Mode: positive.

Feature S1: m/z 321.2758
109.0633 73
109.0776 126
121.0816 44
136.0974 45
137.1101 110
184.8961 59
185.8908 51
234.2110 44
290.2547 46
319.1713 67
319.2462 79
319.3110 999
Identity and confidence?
Ion formula probably C19H38NaO2+. Another ion of the same compound would help confirm this. Much of the strong signal is not assigned to this ion. RT = 524 s

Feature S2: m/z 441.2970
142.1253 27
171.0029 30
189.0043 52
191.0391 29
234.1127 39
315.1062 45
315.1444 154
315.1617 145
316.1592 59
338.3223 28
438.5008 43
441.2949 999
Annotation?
Ion formula probably C26H42NaO4+. RT = 509 s

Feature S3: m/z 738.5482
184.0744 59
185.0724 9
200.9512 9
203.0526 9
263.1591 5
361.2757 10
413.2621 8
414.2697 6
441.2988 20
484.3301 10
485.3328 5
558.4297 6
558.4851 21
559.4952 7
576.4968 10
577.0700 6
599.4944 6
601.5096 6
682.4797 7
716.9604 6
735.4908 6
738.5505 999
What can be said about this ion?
Likely the lipid PC O-34:5 (C42H76NO7P, [M+H]+). A better scan would help confirm this. Confidence 0.74. RT = 511 s.
Peak formulas, by exact mass: 738.5505 C42H77NO7P+ (precursor) | 682.4797 C38H69NO7P+ (C4H8 lost) | 576.4968 C36H66NO4+ | 558.4851 C36H64NO3+ | 558.4297 C31H61NO5P+ | 441.2988 C21H46O7P+ | 413.2621 C19H42O7P+ | 361.2757 C23H37O3+

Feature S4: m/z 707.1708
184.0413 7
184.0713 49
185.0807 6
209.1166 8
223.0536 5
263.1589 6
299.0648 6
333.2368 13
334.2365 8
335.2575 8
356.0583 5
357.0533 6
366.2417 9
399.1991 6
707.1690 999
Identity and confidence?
Reads as siloxane background ion. A better scan would help confirm this. Confidence 0.93. RT = 515 s

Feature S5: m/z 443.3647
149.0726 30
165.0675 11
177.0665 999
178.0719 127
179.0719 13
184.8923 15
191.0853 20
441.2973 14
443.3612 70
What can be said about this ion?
Tentative formulas, best first: C28H47N2O2+ (76% of fragment height). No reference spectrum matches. RT = 532 s

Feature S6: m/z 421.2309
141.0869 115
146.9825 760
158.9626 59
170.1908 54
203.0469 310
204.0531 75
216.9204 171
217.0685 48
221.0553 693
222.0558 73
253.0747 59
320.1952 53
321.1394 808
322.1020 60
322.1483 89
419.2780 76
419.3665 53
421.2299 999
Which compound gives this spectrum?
C18H39NaO7P+; most likely C18H39O7P as [M+Na]+. No structure assigned. Likely class: Organic phosphoric acids and derivatives. Confidence 0.97. RT = 545 s.
Chance of each structure for C18H39O7P [M+Na]+: Tri(butoxyethyl)phosphate, CCCCOCCOP(=O)(OCCOCCCC)OCCOCCCC (0.17) | not listed (0.83)
Peak formulas, by exact mass: 421.2299 C18H39NaO7P+ (precursor) | 141.0869 C6H14NaO2+

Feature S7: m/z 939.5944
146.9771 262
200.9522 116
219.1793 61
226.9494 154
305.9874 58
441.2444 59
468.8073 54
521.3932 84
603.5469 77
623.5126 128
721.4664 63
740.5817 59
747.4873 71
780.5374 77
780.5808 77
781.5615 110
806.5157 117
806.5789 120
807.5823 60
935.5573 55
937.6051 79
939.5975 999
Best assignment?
Ion formula probably C49H89NaO13P+. A better scan would help confirm this. RT = 520 s

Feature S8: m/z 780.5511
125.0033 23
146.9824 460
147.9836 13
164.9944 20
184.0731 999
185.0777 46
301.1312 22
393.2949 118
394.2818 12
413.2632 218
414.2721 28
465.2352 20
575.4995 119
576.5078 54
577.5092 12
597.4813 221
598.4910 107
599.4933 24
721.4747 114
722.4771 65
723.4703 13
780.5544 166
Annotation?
Ion formula probably C42H80NNaO8P+. Likely class: Glycerophospholipids. Confidence 0.62. RT = 495 s.
Peak formulas, by exact mass: 780.5544 C42H80NNaO8P+ (precursor) | 722.4771 C38H70NNaO8P+ (C4H10 lost) | 721.4747 C39H71NaO8P+ (C3H9N lost) | 146.9824 C2H5NaO4P+

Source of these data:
Source given for the study: animalia
Instrument: maXis
Preparation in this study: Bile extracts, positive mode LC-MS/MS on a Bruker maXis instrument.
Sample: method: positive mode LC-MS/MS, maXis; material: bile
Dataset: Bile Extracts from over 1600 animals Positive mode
